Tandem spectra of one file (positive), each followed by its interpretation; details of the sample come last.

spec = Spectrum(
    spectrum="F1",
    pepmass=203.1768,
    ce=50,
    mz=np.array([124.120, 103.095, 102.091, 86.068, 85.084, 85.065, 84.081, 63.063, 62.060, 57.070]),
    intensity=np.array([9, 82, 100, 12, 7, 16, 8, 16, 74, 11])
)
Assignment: The ion at 102.091 would be the monomer if this is a proton-bound dimer. Low-mass fragments fit 102.091 C5H12NO+, 85.065 C5H9O+, 84.081 C5H10N+, 62.060 C2H8NO+, 57.070 C4H9+. The spectrum may be mixed. Eluted at 2.9 min.

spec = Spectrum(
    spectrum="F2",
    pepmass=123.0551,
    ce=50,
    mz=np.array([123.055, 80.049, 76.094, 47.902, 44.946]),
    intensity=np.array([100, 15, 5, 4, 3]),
    ion=["C6H7N2O+ (precursor)", "C5H6N+ (HNCO lost)", "", "", ""]
)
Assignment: Likely formula C6H6N2O ([M+H]+, ion C6H7N2O+). Confidence 0.83. Eluted at 2.9 min.
Chance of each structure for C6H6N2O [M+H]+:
- Nicotinamide, NC(=O)c1cccnc1 0.43
- Isonicotinamide, NC(=O)c1ccncc1 0.09
- 4H-pyrrolo[1,2-e][1,2,5]oxadiazine, C1=NOc2cccn2C1 0.07
- not listed 0.41

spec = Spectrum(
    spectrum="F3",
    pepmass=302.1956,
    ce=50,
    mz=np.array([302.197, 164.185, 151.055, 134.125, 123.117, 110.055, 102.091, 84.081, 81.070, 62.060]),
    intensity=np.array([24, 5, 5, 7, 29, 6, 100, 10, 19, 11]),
    ion=["C15H28NO5+ (precursor)", "", "", "", "C9H15+ (C6H13NO5 lost)", "", "C5H12NO+", "C5H10N+", "C6H9+", "C2H8NO+"]
)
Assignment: [M+H]+ of C15H27NO5; a weak lead is CC1(C)CC(OC(=O)CCC(=O)O)CC(C)(C)N1CCO or something close to it. Confidence 0.51. Eluted at 3.0 min.
Chance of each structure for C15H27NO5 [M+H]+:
- CC1(C)CC(OC(=O)CCC(=O)O)CC(C)(C)N1CCO 0.40
- not listed 0.60

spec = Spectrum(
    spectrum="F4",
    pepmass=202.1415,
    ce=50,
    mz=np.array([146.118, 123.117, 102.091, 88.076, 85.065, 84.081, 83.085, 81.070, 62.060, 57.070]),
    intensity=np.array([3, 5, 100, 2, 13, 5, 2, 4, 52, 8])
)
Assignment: Tentative composition C13H17N2+. What was isolated is the M+1 isotope of that ion. The spectrum may be mixed. Eluted at 3.0 min.

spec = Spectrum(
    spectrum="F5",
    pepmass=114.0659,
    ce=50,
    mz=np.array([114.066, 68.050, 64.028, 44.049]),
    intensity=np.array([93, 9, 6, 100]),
    ion=["C4H8N3O+ (precursor)", "", "", "C2H6N+ (C2H2N2O lost)"]
)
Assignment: Likely formula C4H7N3O ([M+H]+, ion C4H8N3O+). Confidence 0.84. Eluted at 2.9 min.
Chance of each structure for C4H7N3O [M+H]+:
- Creatinine, CN1CC(=O)NC1=N 0.37
- not listed 0.63

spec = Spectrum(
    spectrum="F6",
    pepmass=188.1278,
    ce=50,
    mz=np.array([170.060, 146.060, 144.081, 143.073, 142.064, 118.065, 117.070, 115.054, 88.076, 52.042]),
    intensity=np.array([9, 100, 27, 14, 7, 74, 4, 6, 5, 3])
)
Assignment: Composition C9H18NO3+; not identified further. A better scan would help confirm this. Much of the strong signal is not assigned to this ion. The spectrum may be mixed. Eluted at 3.0 min.

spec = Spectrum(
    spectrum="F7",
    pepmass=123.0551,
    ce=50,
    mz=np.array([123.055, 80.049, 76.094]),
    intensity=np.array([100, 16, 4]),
    ion=["C6H7N2O+ (precursor)", "C5H6N+ (HNCO lost)", ""]
)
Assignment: Likely formula C6H6N2O ([M+H]+, ion C6H7N2O+). A better scan would help confirm this. Confidence 0.81. Eluted at 3.0 min.
Chance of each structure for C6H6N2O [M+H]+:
- Nicotinamide, NC(=O)c1cccnc1 0.45
- Isonicotinamide, NC(=O)c1ccncc1 0.17
- not listed 0.38

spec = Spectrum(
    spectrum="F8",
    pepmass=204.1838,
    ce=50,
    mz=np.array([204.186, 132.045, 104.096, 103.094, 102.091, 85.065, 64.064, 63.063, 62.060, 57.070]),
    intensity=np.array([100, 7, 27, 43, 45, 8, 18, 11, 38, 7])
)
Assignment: Unknown. Eluted at 2.9 min.

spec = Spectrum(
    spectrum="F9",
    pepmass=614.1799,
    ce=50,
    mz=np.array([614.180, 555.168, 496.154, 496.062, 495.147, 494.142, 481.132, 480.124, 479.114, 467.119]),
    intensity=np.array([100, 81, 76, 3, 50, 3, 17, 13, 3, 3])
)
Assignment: Not annotated. Eluted at 3.0 min.

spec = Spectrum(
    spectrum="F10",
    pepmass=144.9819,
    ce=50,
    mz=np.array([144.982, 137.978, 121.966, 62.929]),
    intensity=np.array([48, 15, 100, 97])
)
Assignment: Reads as inorganic or metal-containing ion. A better scan would help confirm this. Confidence 0.78. Eluted at 2.9 min.

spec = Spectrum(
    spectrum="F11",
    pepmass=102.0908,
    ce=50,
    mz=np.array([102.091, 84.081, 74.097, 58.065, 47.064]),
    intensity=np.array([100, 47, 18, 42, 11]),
    ion=["C5H12NO+ (precursor)", "C5H10N+ (H2O lost)", "C4H12N+ (CO lost)", "C3H8N+ (C2H4O lost)", ""]
)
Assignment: Tentative composition C5H12NO+. May be an in-source fragment. Confidence 0.83. The spectrum may be mixed. Eluted at 3.0 min.

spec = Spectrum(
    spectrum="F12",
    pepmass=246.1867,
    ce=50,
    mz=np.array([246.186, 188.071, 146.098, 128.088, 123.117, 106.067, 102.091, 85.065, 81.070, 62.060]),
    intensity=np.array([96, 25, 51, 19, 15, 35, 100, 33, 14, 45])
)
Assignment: Low-mass fragments fit 102.091 C5H12NO+, 85.065 C5H9O+, 81.070 C6H9+, 62.060 C2H8NO+. Eluted at 3.0 min.

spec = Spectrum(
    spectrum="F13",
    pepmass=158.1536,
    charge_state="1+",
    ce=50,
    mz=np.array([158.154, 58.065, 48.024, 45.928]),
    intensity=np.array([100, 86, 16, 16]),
    ion=["C9H20NO+ (precursor)", "C3H8N+ (C6H12O lost)", "", ""]
)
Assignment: Likely formula C9H19NO ([M+H]+, ion C9H20NO+). Confidence 0.79. Eluted at 3.0 min.
Chance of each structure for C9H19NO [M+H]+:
- 2,2,6,6-Tetramethyl-4-piperidinol, CC1(C)CC(O)CC(C)(C)N1 0.28
- not listed 0.72

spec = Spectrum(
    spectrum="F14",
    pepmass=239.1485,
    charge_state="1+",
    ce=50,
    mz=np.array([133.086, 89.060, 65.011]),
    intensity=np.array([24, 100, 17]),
    ion=["C6H13O3+ (C4H10O3 lost)", "C4H9O2+ (C6H14O4 lost)", ""]
)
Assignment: [M+H]+ of C10H22O6; best candidate, uncertain: pentaethylene glycol, OCCOCCOCCOCCOCCO. Confidence 0.59. Eluted at 3.0 min.
Chance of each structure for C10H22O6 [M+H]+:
- pentaethylene glycol, OCCOCCOCCOCCOCCO 0.59
- not listed 0.41

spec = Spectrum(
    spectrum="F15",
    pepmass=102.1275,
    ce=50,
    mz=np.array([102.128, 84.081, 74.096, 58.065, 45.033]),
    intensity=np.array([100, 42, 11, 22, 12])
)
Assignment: Likely formula C6H15N ([M+H]+, ion C6H16N+). The spectrum may be mixed. Eluted at 2.9 min.

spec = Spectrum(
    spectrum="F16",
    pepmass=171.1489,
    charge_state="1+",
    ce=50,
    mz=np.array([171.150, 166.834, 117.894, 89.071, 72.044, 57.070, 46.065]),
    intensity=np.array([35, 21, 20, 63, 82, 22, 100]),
    ion=["C9H19N2O+ (precursor)", "", "", "C3H9N2O+ (C6H10 lost)", "C3H6NO+ (C6H13N lost)", "C4H9+ (C5H10N2O lost)", "C2H8N+ (C7H11NO lost)"]
)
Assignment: Likely 3-Cyclohexyl-1,1-dimethylurea, CN(C)C(=O)NC1CCCCC1 (C9H18N2O, [M+H]+). Class: Organic carbonic acids and derivatives. Confidence 0.88. Eluted at 3.0 min.
Chance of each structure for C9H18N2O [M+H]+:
- 3-Cyclohexyl-1,1-dimethylurea, CN(C)C(=O)NC1CCCCC1 0.88
- not listed 0.12

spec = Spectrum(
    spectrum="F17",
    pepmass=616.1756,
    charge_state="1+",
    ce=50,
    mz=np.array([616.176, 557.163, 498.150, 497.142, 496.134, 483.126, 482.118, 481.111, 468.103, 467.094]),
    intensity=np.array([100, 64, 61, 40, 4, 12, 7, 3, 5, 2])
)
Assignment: Ranked ion formulas (unconfirmed): C28H30N3O13+ 0.22. Eluted at 3.0 min.

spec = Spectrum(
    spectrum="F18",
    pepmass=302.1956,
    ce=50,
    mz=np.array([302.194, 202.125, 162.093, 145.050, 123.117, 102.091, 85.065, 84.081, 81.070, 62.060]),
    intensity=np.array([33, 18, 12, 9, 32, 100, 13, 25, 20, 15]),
    ion=["C15H28NO5+ (precursor)", "", "", "C6H9O4+ (C9H19NO lost)", "C9H15+ (C6H13NO5 lost)", "C5H12NO+", "C5H9O+", "C5H10N+", "C6H9+", "C2H8NO+"]
)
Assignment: [M+H]+ of C15H27NO5; a weak lead is CC1(C)CC(OC(=O)CCC(=O)O)CC(C)(C)N1CCO or something close to it. Confidence 0.51. Eluted at 2.9 min.
Chance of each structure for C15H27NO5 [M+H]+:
- CC1(C)CC(OC(=O)CCC(=O)O)CC(C)(C)N1CCO 0.31
- not listed 0.69

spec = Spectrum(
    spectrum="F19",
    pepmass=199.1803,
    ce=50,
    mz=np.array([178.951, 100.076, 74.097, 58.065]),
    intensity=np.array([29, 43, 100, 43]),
    ion=["", "C5H10NO+ (C6H13N lost)", "C4H12N+ (C7H11NO lost)", "C3H8N+ (C8H15NO lost)"]
)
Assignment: Likely formula C11H22N2O ([M+H]+, ion C11H23N2O+). Class: Organic carbonic acids and derivatives. Confidence 0.71. Eluted at 3.0 min.
Chance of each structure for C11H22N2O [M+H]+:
- 3-cyclohexyl-1,1-diethylurea, CCN(CC)C(=O)NC1CCCCC1 0.10
- not listed 0.90

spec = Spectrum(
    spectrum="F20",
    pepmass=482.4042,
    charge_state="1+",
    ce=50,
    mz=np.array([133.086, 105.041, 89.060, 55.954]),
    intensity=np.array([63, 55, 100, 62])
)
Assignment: Likely formula C25H52O7 ([M+NH4]+, ion C25H56NO7+). A better scan would help confirm this. Confidence 0.83. Eluted at 3.0 min.
Chance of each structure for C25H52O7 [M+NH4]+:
- CCCCCCCCCCCCCOCCOCCOCCOCCOCCOCCO 0.23
- CC(C)CCCCCCCCCCOCCOCCOCCOCCOCCOCCO 0.04
- not listed 0.73

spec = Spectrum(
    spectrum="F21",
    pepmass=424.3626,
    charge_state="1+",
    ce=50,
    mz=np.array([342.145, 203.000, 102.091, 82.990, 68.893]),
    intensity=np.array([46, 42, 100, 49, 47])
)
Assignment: Tentative composition C22H50NO6+. A better scan would help confirm this. Much of the strong signal is not assigned to this ion. Eluted at 2.9 min.

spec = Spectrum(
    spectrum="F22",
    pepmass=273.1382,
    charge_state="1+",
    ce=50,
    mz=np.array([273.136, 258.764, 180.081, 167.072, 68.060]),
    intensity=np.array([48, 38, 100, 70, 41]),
    ion=["C19H17N2+ (precursor)", "", "C13H10N+ (C6H7N lost)", "C12H9N+•", ""]
)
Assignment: Tentative composition C19H17N2+. Confidence 0.77. Eluted at 2.9 min.
Chance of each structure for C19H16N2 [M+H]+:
- N,N'-diphenylbenzenecarboximidamide, c1ccc(N=C(Nc2ccccc2)c2ccccc2)cc1 0.28
- N-(benzhydrylideneamino)aniline, c1ccc(NN=C(c2ccccc2)c2ccccc2)cc1 0.03
- not listed 0.69

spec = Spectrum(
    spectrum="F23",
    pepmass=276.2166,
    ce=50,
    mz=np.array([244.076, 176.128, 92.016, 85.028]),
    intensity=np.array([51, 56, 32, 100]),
    ion=["", "C8H18NO3+ (C6H12O lost)", "", "C4H5O2+ (C10H25NO2 lost)"]
)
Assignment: Tentative composition C14H30NO4+. Confidence 0.64. The spectrum may be mixed. Eluted at 2.9 min.

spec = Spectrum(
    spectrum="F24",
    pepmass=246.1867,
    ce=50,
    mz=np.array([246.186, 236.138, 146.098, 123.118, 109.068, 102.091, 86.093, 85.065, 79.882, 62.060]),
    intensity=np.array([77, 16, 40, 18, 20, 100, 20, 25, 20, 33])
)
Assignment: Low-mass fragments fit 102.091 C5H12NO+, 85.065 C5H9O+, 62.060 C2H8NO+. Eluted at 2.9 min.

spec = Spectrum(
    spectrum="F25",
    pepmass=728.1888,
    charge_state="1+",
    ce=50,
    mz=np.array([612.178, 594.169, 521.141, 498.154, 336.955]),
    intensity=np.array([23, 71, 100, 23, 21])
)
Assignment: Ranked ion formulas (unconfirmed): C24H42NO22S+ 0.45. Eluted at 2.9 min.

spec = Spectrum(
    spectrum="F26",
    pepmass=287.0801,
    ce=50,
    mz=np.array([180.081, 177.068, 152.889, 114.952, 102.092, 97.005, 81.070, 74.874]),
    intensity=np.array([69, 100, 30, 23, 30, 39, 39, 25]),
    ion=["", "C7H14O3P+ (C2H7O3P lost)", "", "", "", "CH6O3P+ (C8H15O3P lost)", "C6H9+", ""]
)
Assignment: [M+H]+ of C9H20O6P2; best candidate, uncertain: CCC1(COP(C)(=O)OC)COP(C)(=O)OC1. A better scan would help confirm this. Confidence 0.50. Eluted at 3.0 min.
Chance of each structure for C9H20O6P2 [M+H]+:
- CCC1(COP(C)(=O)OC)COP(C)(=O)OC1 0.50
- not listed 0.50

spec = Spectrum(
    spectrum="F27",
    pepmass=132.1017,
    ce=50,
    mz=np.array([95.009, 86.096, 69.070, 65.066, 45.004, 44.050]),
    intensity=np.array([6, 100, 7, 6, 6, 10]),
    ion=["", "C5H12N+ (CH2O2 lost)", "C5H9+ (CH5NO2 lost)", "", "", "C2H6N+ (C4H8O2 lost)"]
)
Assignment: [M+H]+ of C6H13NO2; probably Leucine, CC(C)CC(N)C(=O)O or a near isomer. Class: Carboxylic acids and derivatives. Confidence 0.81. Eluted at 3.0 min.
Chance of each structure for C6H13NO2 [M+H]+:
- Leucine, CC(C)CC(N)C(=O)O 0.81
- not listed 0.19

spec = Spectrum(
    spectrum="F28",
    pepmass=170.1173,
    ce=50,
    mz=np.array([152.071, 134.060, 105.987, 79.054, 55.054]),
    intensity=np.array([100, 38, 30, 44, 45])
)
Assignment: Tentative composition C9H16NO2+. Much of the strong signal is not assigned to this ion. The spectrum may be mixed. Eluted at 2.9 min.

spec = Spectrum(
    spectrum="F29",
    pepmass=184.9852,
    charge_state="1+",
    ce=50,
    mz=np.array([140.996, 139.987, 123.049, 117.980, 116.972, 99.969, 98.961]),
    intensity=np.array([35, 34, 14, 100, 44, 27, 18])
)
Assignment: Reads as inorganic or metal-containing ion. Confidence 0.80. Eluted at 3.0 min.

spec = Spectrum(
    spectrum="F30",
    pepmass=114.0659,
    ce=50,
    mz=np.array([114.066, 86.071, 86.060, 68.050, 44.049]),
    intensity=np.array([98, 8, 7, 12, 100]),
    ion=["C4H8N3O+ (precursor)", "C3H8N3+ (CO lost)", "", "", "C2H6N+ (C2H2N2O lost)"]
)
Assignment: Likely Creatinine, CN1CC(=O)NC1=N (C4H7N3O, [M+H]+). Confidence 0.85. Eluted at 3.0 min.
Chance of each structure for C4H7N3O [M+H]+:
- Creatinine, CN1CC(=O)NC1=N 0.85
- not listed 0.15

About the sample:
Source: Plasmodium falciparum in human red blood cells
MS platform: Thermo Orbitrap Exploris 240
Health: infected
Material: red blood cells
Strain: PfD7-GFP
Time: 8 h
Treatment: vehicle (DMSO)
Run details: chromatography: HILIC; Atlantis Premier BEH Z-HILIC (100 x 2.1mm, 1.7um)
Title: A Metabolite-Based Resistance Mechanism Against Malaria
